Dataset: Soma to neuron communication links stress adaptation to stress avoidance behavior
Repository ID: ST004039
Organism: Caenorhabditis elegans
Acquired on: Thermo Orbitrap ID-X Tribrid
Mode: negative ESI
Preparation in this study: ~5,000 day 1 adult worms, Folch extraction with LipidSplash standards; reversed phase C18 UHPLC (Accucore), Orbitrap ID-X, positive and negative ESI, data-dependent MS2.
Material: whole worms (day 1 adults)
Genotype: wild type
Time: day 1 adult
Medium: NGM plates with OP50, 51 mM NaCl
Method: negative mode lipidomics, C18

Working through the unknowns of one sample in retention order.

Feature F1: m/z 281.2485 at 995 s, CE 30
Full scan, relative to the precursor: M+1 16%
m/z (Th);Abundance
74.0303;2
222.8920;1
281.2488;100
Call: Best ion formula, uncertain: C18H33O2-. A better scan would help confirm this.

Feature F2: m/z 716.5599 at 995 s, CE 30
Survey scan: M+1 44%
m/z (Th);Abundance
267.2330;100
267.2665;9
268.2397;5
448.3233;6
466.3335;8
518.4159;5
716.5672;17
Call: C40H79NO7P-; most likely C40H80NO7P as [M-H]-. No structure assigned.
Annotated peaks: 716.5672 = C40H79NO7P- (precursor); 267.2330 = C17H31O2-

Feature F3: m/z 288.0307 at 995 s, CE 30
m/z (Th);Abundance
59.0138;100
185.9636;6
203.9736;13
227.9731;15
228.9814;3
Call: Formula candidates: C11H12Cl2N3O2-, score 0.85. Top candidate: [M-H]- of C11H13Cl2N3O2. Under C11H12Cl2N3O2-: assigned ions: 227.9731 C8H4Cl2N3O-, 203.9736 C6H4Cl2N3O-, 185.9636 C6H2Cl2N3-, 59.0138 C2H3O2-. The spectrum may be mixed.

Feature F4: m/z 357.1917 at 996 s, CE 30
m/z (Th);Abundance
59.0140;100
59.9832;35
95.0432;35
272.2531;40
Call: Best ion formula, uncertain: C18H29O7-. Some main peaks are unassigned, so the spectrum may be mixed. The spectrum may be mixed.

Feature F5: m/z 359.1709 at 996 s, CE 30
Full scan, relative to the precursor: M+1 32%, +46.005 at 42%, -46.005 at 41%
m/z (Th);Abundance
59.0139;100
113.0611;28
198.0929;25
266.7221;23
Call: Best ion formula, uncertain: C17H27O8-.
Annotated peaks: 113.0611 = C6H9O2-; 59.0139 = C2H3O2-

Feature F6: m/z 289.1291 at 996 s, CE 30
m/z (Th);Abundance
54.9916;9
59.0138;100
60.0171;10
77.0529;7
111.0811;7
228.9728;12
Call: Best ion formula, uncertain: C13H21O7-. A better scan would help confirm this. The spectrum may be mixed.
Annotated peaks: 111.0811 = C7H11O-; 59.0138 = C2H3O2-

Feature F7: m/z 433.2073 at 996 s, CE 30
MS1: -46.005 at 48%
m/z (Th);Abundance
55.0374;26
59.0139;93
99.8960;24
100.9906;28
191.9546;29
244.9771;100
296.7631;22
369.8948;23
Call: Best ion formula, uncertain: C20H33O10-. A better scan would help confirm this. Some main peaks are unassigned, so the spectrum may be mixed.

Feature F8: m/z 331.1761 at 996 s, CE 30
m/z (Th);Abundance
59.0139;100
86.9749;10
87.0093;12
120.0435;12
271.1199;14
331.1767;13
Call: Best ion formula, uncertain: C16H27O7-. The spectrum may be mixed.
Annotated peaks: 331.1767 = C16H27O7- (precursor); 87.0093 = C3H3O3-; 59.0139 = C2H3O2-

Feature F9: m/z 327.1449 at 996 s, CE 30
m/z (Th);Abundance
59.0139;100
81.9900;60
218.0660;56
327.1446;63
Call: Ion formula C16H23O7-; adduct and structure open. A better scan would help confirm this. The spectrum may be mixed.
Annotated peaks: 327.1446 = C16H23O7- (precursor); 59.0139 = C2H3O2-

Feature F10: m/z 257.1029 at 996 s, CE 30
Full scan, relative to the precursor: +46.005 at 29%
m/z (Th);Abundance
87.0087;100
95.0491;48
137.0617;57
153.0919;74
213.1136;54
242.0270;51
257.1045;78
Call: Best ion formula, uncertain: C12H17O6-.
Annotated peaks: 257.1045 = C12H17O6- (precursor); 213.1136 = C11H17O4- (loss of CO2); 153.0919 = C9H13O2-; 137.0617 = C8H9O2-; 87.0087 = C3H3O3-

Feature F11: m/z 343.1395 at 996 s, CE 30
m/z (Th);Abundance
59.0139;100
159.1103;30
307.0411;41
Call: Best ion formula, uncertain: C16H23O8-. The spectrum may be mixed.
Annotated peaks: 59.0139 = C2H3O2-

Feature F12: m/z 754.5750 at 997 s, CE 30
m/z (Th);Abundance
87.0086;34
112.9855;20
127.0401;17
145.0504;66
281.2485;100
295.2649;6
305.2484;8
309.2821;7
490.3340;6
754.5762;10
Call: A weak lead: PE O-38:3, C43H82NO7P, [M-H]-. The spectrum may be mixed.
Annotated peaks: 754.5762 = C43H81NO7P- (precursor); 305.2484 = C20H33O2-; 295.2649 = C19H35O2-; 281.2485 = C18H33O2-; 145.0504 = C6H9O4-; 127.0401 = C6H7O3-; 87.0086 = C3H3O3-

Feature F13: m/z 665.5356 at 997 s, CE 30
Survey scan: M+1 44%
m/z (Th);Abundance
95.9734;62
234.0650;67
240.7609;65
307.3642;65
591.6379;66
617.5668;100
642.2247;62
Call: Likely inorganic or metal-containing ion. A better scan would help confirm this.

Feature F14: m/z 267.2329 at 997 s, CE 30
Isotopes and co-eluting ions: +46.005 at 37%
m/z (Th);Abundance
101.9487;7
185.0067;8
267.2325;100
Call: Ion formula C17H31O2-; adduct and structure open. A better scan would help confirm this.

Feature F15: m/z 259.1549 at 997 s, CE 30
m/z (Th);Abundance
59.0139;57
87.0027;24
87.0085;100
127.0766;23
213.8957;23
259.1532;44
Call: C13H23O5-; most likely C13H24O5 as [M-H]-. No structure assigned. The spectrum may be mixed.
Annotated peaks: 259.1532 = C13H23O5- (precursor); 127.0766 = C7H11O2-; 87.0085 = C3H3O3-; 59.0139 = C2H3O2-

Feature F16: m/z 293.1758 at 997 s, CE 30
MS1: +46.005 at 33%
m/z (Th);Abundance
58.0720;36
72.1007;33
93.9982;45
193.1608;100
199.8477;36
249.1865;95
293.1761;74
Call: C17H25O4-; most likely C17H26O4 as [M-H]-. No structure assigned.

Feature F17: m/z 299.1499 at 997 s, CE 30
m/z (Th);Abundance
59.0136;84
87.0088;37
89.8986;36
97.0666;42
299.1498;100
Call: Best ion formula, uncertain: C15H23O6-. The spectrum may be mixed.
Annotated peaks: 299.1498 = C15H23O6- (precursor); 97.0666 = C6H9O-; 87.0088 = C3H3O3-; 59.0136 = C2H3O2-

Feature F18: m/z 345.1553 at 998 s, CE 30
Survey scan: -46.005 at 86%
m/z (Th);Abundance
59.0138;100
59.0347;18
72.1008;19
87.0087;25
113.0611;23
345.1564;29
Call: Best ion formula, uncertain: C16H25O8-.
Annotated peaks: 345.1564 = C16H25O8- (precursor); 113.0611 = C6H9O2-; 87.0087 = C3H3O3-; 59.0138 = C2H3O2-

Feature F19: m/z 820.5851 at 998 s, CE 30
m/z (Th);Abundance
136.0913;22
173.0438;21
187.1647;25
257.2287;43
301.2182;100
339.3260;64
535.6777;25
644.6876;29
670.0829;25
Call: A weak lead: PE 42:5, C47H84NO8P, [M-H]-.
Annotated peaks: 339.3260 = C22H43O2-; 301.2182 = C20H29O2-

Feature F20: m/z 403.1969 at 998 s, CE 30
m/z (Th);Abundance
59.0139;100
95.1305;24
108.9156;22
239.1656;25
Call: Best ion formula, uncertain: C19H31O9-. The spectrum may be mixed.
Annotated peaks: 239.1656 = C14H23O3-; 59.0139 = C2H3O2-

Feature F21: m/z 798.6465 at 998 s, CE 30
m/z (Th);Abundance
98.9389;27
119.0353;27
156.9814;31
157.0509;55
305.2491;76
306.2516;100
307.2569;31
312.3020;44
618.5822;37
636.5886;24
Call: Best ion formula, uncertain: C46H88NO9-. A better scan would help confirm this. The spectrum may be mixed.

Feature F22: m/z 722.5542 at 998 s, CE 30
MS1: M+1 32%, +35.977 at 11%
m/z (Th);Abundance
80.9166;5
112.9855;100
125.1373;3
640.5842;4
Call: Probably Cer 38:1;O3, C38H75NO4, as [M+CF3COO]-. Another ion of the same compound would help confirm this.
Annotated peaks: 112.9855 = C2F3O2-

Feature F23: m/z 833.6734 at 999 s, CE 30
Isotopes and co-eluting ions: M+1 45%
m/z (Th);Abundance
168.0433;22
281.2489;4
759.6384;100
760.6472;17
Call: Probably SM 39:0;O2, C44H91N2O6P, as [M+CH3COO]-.
Annotated peaks: 759.6384 = C43H88N2O6P- (loss of C3H6O2); 168.0433 = C4H11NO4P-

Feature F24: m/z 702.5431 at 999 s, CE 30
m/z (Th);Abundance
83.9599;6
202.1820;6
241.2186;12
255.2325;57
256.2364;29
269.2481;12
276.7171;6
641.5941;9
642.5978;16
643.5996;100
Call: Best ion formula, uncertain: C39H77NO7P-. Some main peaks are unassigned, so the spectrum may be mixed. The spectrum may be mixed.

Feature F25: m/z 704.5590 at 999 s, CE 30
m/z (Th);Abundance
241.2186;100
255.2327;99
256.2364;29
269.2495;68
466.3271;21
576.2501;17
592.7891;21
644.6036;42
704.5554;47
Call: Ion formula C39H79NO7P-; adduct and structure open. A better scan would help confirm this. The spectrum may be mixed.

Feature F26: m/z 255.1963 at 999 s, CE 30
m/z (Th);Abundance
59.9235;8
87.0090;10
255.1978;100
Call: Ion formula C15H27O3-; adduct and structure open. A better scan would help confirm this. The spectrum may be mixed.
Annotated peaks: 255.1978 = C15H27O3- (precursor); 87.0090 = C3H3O3-

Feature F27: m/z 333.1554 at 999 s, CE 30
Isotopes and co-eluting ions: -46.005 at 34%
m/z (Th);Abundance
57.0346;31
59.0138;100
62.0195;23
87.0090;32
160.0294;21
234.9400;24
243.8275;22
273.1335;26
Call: Best ion formula, uncertain: C15H25O8-.
Annotated peaks: 273.1335 = C13H21O6- (loss of C2H4O2); 87.0090 = C3H3O3-; 59.0138 = C2H3O2-; 57.0346 = C3H5O-

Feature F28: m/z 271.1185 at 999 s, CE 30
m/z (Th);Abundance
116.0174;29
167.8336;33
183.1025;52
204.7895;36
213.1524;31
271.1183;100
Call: Best ion formula, uncertain: C13H19O6-. A better scan would help confirm this. The spectrum may be mixed.

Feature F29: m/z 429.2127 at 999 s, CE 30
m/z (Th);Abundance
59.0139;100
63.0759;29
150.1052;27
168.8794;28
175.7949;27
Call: Best ion formula, uncertain: C21H33O9-. A better scan would help confirm this. The spectrum may be mixed.
Annotated peaks: 150.1052 = C10H14O-•; 59.0139 = C2H3O2-

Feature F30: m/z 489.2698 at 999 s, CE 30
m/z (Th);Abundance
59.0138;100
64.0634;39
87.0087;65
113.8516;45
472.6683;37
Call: Best ion formula, uncertain: C24H41O10-. Another ion of the same compound would help confirm this. The spectrum may be mixed.
Annotated peaks: 87.0087 = C3H3O3-; 59.0138 = C2H3O2-
